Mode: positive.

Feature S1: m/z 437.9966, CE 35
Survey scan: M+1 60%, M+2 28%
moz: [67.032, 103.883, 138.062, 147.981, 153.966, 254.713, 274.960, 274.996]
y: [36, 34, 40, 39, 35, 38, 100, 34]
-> Reads as inorganic or metal-containing ion. Retention time: 11.3 min.

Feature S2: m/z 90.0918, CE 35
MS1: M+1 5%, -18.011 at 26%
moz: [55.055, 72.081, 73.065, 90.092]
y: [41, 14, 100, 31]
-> Neutral losses: NH3 to 73.065, H2O to 72.081, H2O + NH3 to 55.055. Retention time: 11.3 min.

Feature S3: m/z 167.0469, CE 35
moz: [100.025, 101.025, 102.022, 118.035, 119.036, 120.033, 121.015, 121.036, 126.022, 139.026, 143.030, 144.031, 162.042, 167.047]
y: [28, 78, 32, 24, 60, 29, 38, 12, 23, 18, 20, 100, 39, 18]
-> Unassigned. The spectrum may be mixed. Retention time: 11.3 min.

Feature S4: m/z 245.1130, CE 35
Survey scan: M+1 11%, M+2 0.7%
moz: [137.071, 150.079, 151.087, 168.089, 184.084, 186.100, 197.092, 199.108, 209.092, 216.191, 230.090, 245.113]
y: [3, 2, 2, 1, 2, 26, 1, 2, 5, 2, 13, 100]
annotation: ["C7H9N2O+ loss of C3H8O4", null, "C8H11N2O+ loss of C2H6O4", null, null, null, "C9H13N2O3+ loss of CH4O2", "C9H15N2O3+ loss of CH2O2", "C10H13N2O3+ loss of 2 H2O", null, "C9H14N2O5+•", "precursor"]
-> [M+H]+ of C10H16N2O5, probably Palythine, COC1=C(NCC(=O)O)CC(O)(CO)CC1=N. Retention time: 11.4 min.
Possible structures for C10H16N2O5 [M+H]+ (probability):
0.79 Palythine, COC1=C(NCC(=O)O)CC(O)(CO)CC1=N
0.21 other

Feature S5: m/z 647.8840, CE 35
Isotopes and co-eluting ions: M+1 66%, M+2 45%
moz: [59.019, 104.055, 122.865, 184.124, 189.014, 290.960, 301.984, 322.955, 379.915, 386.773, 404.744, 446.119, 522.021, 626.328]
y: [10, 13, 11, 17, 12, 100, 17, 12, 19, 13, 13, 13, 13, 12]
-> Reads as inorganic or metal-containing ion. A better scan would help confirm this. Retention time: 11.4 min.

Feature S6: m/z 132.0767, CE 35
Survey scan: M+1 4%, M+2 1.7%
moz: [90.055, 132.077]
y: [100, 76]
annotation: ["C3H8NO2+ loss of CH2N2", "precursor"]
-> [M+H]+ of C4H9N3O2, probably Creatine, CN(CC(=O)O)C(=N)N. Retention time: 11.4 min.
Possible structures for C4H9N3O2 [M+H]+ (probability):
0.85 Creatine, CN(CC(=O)O)C(=N)N
0.15 other

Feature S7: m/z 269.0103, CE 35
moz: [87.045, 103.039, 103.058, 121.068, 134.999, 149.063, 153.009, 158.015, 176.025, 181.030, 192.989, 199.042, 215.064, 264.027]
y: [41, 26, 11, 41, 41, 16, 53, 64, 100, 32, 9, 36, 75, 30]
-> Reads as metal adduct ion. Retention time: 11.5 min.

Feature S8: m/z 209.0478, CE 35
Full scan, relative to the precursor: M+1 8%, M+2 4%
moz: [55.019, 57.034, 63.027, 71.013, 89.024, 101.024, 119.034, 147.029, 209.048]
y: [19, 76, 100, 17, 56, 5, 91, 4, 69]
annotation: ["C3H3O+ loss of C4H10O4S", "C3H5O+ loss of C4H8O4S", "C2H7S+ loss of C5H6O5", "C3H3O2+ loss of C4H10O3S", "C3H5O3+ loss of C4H8O2S", "C4H5O3+ loss of C3H8O2S", "C4H7O4+ loss of C3H6OS", "C5H7O5+ loss of C2H6S", "precursor"]
-> Best ion formula, uncertain: C7H13O5S+. Retention time: 11.5 min.
Possible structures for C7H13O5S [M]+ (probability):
0.09 C[S+](C)CC(C(=O)O)C(O)C(=O)O (in silico)
0.07 C[S+](C)CC(O)C(O)C(=O)C(=O)O (in silico)
0.84 other

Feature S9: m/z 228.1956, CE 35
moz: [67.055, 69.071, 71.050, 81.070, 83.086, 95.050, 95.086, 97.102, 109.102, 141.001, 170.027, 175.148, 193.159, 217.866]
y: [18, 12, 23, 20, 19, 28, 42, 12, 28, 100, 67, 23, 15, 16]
annotation: ["C5H7+ loss of C8H19NO2", "C5H9+ loss of C8H17NO2", "C4H7O+ loss of C9H19NO", "C6H9+ loss of C7H17NO2", "C6H11+ loss of C7H15NO2", "C6H7O+ loss of C7H19NO", "C7H11+ loss of C6H15NO2", "C7H13+ loss of C6H13NO2", "C8H13+ loss of C5H13NO2", null, null, "C13H19+ loss of 2 H2O + NH3", "C13H21O+ loss of H2O + NH3", null]
-> Ion formula C13H26NO2+; adduct and structure open. The spectrum may be mixed. Retention time: 11.6 min.

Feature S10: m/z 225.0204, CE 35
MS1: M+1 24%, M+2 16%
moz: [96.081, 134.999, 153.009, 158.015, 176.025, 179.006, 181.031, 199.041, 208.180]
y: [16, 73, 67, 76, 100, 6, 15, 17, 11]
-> Neutral losses: CO2 to 181.031. Retention time: 11.6 min.

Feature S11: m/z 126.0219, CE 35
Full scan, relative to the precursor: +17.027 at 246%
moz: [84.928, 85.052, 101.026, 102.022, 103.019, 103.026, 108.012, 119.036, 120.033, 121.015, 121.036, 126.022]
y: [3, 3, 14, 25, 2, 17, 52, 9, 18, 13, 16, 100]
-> Best structure, with high confidence: Taurine, NCCS(=O)(=O)O (C2H7NO3S, [M+H]+). Retention time: 11.6 min.

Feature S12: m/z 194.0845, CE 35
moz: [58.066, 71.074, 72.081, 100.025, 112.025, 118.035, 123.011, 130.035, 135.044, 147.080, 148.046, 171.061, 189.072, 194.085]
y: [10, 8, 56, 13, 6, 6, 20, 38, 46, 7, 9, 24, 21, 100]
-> Best ion formula, uncertain: C7H16NO3S+. A better scan would help confirm this. The spectrum may be mixed. Retention time: 11.6 min.

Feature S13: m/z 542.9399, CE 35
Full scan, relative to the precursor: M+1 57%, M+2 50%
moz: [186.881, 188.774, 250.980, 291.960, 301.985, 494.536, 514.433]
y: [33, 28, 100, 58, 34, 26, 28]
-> Reads as inorganic or metal-containing ion. Retention time: 11.6 min.

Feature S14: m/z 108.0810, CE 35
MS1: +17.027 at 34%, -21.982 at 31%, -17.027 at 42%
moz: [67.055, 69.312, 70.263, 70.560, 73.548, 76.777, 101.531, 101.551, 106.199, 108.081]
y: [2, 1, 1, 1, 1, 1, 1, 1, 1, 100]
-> Best ion formula, uncertain: C7H10N+. Possibly formed in the source. Retention time: 11.6 min.

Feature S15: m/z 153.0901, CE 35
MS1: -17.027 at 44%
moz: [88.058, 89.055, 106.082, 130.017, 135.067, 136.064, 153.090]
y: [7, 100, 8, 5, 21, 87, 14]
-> Neutral losses: NH3 to 136.064. Retention time: 11.7 min.

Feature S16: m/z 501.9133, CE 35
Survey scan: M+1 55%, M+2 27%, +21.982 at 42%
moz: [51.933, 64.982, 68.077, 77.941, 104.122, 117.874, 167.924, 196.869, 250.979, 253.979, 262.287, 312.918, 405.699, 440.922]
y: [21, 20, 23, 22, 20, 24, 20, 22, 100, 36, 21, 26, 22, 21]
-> Reads as inorganic or metal-containing ion. Retention time: 11.7 min.

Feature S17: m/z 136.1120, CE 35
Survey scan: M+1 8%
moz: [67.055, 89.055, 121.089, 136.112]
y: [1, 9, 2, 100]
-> Best ion formula, uncertain: C9H14N+. Retention time: 11.7 min.

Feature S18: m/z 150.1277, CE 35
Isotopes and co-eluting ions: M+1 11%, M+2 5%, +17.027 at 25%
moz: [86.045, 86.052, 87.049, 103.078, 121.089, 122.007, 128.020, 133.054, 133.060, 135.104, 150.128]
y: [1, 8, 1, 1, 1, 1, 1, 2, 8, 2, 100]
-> Best ion formula, uncertain: C10H16N+. Retention time: 11.7 min.

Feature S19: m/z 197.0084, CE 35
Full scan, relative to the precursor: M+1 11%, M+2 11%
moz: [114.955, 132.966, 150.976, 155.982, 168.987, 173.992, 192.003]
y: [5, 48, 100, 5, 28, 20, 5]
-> Reads as inorganic or metal-containing ion. Retention time: 11.7 min.

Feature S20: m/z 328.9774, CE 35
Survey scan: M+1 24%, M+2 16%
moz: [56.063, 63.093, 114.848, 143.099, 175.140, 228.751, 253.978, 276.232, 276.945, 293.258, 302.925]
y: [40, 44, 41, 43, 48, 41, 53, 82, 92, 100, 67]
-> Reads as inorganic or metal-containing ion. A better scan would help confirm this. Retention time: 11.7 min.

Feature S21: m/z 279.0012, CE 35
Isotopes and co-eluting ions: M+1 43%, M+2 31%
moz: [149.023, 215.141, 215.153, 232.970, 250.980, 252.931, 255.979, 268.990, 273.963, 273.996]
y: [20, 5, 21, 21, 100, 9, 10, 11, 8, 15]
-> Reads as inorganic or metal-containing ion. Retention time: 11.8 min.

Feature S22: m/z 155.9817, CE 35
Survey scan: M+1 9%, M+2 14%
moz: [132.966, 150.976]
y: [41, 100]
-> Reads as inorganic or metal-containing ion. Retention time: 11.8 min.

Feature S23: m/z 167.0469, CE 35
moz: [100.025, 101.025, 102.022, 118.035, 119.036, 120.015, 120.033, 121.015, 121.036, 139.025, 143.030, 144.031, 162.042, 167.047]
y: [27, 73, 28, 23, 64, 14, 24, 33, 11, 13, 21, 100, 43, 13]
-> No confident match or formula. The spectrum may be mixed. Retention time: 11.8 min.

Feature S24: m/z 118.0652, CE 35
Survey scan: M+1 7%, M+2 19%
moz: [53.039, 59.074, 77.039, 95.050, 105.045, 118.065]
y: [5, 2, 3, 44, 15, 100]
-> Best ion formula, uncertain: C8H8N+. Retention time: 11.8 min.

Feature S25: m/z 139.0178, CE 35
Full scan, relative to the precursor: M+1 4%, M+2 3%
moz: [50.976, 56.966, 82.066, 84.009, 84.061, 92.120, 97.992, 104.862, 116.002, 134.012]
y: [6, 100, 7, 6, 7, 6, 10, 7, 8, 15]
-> Reads as inorganic or metal-containing ion. A better scan would help confirm this. Retention time: 11.9 min.

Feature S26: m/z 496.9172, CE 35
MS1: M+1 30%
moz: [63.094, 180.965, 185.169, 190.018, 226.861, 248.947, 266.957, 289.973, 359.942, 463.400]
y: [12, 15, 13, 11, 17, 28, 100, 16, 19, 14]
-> Reads as inorganic or metal-containing ion. Retention time: 12.0 min.

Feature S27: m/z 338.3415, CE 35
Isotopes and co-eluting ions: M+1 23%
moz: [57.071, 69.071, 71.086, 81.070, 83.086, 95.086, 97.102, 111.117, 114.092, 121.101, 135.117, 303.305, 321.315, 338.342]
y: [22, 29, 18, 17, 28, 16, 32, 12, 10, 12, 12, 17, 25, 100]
annotation: ["C4H9+", "C5H9+", "C5H11+", "C6H9+", "C6H11+", "C7H11+", "C7H13+", "C8H15+", "C6H12NO+", "C9H13+", "C10H15+", "C22H39+ loss of H2O + NH3", "C22H41O+ loss of NH3", "precursor"]
-> Probably FA 22:1 amide, C22H43NO, as [M+H]+. Retention time: 12.0 min.

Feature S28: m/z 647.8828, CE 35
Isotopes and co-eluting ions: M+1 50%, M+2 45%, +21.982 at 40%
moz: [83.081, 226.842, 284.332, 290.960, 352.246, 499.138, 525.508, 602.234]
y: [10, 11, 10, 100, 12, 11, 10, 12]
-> Reads as inorganic or metal-containing ion. A better scan would help confirm this. Retention time: 12.0 min.

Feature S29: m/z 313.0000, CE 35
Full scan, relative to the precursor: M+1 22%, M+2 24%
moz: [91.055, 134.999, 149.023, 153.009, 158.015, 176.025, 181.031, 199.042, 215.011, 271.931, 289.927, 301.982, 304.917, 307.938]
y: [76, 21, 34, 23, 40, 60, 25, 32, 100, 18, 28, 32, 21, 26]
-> Fragments with one fitting formula: 149.023 C8H5O3+, 91.055 C7H7+. Commonly read as 149.023 (phthalate), 91.055 (benzyl or tropylium), though other structures fit. Retention time: 12.0 min.

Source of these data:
Acquired on: Q Exactive
Latitude and longitude as deposited: 48.15 N, 123.01 W
Method: HILIC positive mode DDA
Time: 12 hours
Setting: Puget Sound seawater, 8 m depth, summer
Treatment: 13C7,15N-labelled homarine
Material: marine particulate matter on filter
Dose: 90 nM
Title: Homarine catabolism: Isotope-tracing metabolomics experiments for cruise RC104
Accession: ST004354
